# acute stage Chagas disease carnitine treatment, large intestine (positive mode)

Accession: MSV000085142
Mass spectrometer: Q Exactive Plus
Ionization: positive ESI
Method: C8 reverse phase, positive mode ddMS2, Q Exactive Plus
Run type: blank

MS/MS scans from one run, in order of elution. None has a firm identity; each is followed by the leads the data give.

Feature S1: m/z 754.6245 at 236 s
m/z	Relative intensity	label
57.071	7	C4H9+
60.081	15	C3H10N+
67.055	6	C5H7+
71.086	5	C5H11+
72.045	5	C3H6NO+
73.029	11	C3H5O2+
81.070	6	C6H9+
86.097	9	C5H12N+
95.086	6	C7H11+
104.107	100	C5H14NO+
118.050	10	C4H8NO3+
132.102	16	C6H14NO2+
254.998	5
754.617	15	C44H84NO8+ precursor
Call: Tentative composition C44H84NO8+.

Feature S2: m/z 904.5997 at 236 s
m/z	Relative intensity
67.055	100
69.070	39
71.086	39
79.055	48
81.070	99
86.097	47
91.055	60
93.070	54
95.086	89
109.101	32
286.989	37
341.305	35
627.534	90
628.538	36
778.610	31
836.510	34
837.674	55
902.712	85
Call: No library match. Formula: undetermined. Small ions: 109.101 C8H13+, 95.086 C7H11+, 93.070 C7H9+, 91.055 C7H7+, 86.097 C5H12N+, 81.070 C6H9+, 79.055 C6H7+, 71.086 C5H11+, 69.070 C5H9+, 67.055 C5H7+. Often a marker: 91.055 (benzyl or tropylium); isomers are possible.

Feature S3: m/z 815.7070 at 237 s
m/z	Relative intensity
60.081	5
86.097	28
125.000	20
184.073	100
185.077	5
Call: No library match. Formula: undetermined. Small ions: 86.097 C5H12N+, 60.081 C3H10N+.

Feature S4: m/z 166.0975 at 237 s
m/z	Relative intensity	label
56.050	7	C3H6N+
59.061	10	C2H7N2+
83.024	10	C3H3N2O+ (loss of C5H9N)
83.061	56	C4H7N2+ (loss of C4H5NO)
84.045	6	C4H6NO+ (loss of C4H6N2)
97.076	7	C5H9N2+ (loss of C3H3NO)
107.061	17	C6H7N2+ (loss of C2H5NO)
109.076	11	C6H9N2+ (loss of C2H3NO)
122.071	9	C6H8N3+ (loss of C2H4O)
123.092	10	C7H11N2+ (loss of HNCO)
124.087	100	C6H10N3+ (loss of C2H2O)
125.071	11	C6H9N2O+ (loss of C2H3N)
125.082	48
148.087	37	C8H10N3+ (loss of H2O)
149.071	8	C8H9N2O+ (loss of NH3)
164.118	9
164.143	14
166.097	32	C8H12N3O+ precursor
Call: C8H12N3O+; most likely C8H11N3O as [M+H]+. No structure assigned.
Structure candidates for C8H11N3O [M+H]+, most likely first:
  9% N-(2,5-dimethylpyrimidin-4-yl)acetamide, CC(=O)Nc1nc(C)ncc1C (in silico)
  4% CC(=O)Nc1cnc(C)nc1C (in silico)
  4% CC(=O)Nc1nc(C)cnc1C (in silico)
  83% something else

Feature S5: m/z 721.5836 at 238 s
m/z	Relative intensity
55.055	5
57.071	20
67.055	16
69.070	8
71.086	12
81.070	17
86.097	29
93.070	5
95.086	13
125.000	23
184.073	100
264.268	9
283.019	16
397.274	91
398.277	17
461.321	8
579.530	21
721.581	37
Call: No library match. Ranked ion formulas (unconfirmed): C39H82N2O7P+ (score 0.08, explains 86%). Small ions: 95.086 C7H11+, 86.097 C5H12N+, 81.070 C6H9+, 71.086 C5H11+, 69.070 C5H9+, 67.055 C5H7+, 57.071 C4H9+, 55.055 C4H7+.

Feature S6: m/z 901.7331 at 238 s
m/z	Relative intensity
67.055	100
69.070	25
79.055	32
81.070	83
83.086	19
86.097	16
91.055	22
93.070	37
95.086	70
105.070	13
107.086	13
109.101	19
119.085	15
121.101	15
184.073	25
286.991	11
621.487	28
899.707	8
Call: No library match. Formula: undetermined. Small ions: 121.101 C9H13+, 119.085 C9H11+, 109.101 C8H13+, 107.086 C8H11+, 105.070 C8H9+, 95.086 C7H11+, 93.070 C7H9+, 91.055 C7H7+, 86.097 C5H12N+, 83.086 C6H11+, 81.070 C6H9+, 79.055 C6H7+, 69.070 C5H9+, 67.055 C5H7+. Often a marker: 91.055 (benzyl or tropylium); isomers are possible.

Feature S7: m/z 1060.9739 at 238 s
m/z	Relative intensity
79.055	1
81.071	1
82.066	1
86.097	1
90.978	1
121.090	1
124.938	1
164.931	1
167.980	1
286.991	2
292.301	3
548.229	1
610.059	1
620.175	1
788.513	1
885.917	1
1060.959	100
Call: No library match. Formula: undetermined. Small ions: 86.097 C5H12N+, 81.071 C6H9+, 79.055 C6H7+. Often a marker: 86.097 (leucine or isoleucine immonium); isomers are possible.

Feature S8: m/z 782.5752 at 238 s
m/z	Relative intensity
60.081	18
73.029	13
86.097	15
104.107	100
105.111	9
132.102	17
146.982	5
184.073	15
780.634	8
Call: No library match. Formula: undetermined. Small ions: 104.107 C5H14NO+, 86.097 C5H12N+, 73.029 C3H5O2+, 60.081 C3H10N+. Often a marker: 104.107 (choline); isomers are possible.
